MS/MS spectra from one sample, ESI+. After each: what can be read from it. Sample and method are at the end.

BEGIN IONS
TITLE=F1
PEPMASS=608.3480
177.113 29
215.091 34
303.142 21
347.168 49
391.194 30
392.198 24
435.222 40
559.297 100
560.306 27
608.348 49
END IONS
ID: Unknown. Eluted at 2.7 min.

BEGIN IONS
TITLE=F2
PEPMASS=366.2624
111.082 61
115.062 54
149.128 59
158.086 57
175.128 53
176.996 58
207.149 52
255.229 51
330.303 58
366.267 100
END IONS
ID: Low-mass fragments fit 111.082 C7H11O+. Eluted at 5.8 min.

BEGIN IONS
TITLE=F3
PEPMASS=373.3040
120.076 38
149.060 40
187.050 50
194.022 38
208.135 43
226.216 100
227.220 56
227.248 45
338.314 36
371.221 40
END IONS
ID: Ion formula probably C20H41N2O4+. This scan alone may not settle the call. Eluted at 5.2 min.

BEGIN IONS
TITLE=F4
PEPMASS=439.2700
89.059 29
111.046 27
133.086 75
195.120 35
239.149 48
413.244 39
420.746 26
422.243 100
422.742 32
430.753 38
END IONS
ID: Losses from the precursor: NH3 to 422.243. Low-mass fragments fit 89.059 C4H9O2+. Commonly read as 89.059 (polyethylene glycol unit), though other structures fit. Eluted at 2.9 min.

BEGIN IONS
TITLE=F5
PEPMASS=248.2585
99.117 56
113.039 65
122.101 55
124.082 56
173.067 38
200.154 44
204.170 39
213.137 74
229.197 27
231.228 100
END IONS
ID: Unassigned. Eluted at 6.0 min.

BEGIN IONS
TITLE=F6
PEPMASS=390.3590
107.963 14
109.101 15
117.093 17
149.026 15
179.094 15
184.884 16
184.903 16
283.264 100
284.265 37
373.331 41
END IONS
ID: Losses from the precursor: NH3 to 373.331. Low-mass fragments fit 109.101 C8H13+. Eluted at 8.8 min.

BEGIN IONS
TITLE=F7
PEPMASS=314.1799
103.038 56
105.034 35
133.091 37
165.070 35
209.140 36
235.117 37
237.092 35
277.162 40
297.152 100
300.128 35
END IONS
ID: Ion formula probably C12H28NO8+. This spectrum alone may not be enough to confirm it. Much of the strong signal is not assigned to this ion. Eluted at 2.3 min.

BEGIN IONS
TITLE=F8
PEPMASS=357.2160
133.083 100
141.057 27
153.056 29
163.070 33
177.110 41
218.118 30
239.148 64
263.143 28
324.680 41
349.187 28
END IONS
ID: Not annotated. Eluted at 2.9 min.

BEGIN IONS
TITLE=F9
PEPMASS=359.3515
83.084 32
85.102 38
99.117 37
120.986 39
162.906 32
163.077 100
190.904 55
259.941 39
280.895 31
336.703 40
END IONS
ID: Ion formula probably C22H47O3+. This ion alone may not settle the call. Much of the strong signal is not assigned to this ion. Eluted at 9.0 min.

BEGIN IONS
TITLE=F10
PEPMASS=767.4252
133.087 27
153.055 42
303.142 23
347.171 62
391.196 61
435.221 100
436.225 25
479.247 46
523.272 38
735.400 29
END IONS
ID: Losses from the precursor: CH4O to 735.400. Eluted at 3.0 min.

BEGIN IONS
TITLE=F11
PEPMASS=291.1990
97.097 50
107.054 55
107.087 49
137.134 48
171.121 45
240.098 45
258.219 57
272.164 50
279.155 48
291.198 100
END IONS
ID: Unknown. Eluted at 5.8 min.

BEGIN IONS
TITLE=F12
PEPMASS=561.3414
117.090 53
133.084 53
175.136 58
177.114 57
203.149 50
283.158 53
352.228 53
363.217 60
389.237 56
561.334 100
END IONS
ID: Ion formula probably C27H54KO9+. This ion alone may not settle the call. Much of the strong signal is not assigned to this ion. Eluted at 5.8 min.

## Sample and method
Organism: Homo sapiens
MS platform: maXis
Sample metadata: method: C18 positive ESI, maXis Q-TOF; time: week 9; clinical group: healthy; treatment: personal products resumed; material: skin swab, Face
Dataset: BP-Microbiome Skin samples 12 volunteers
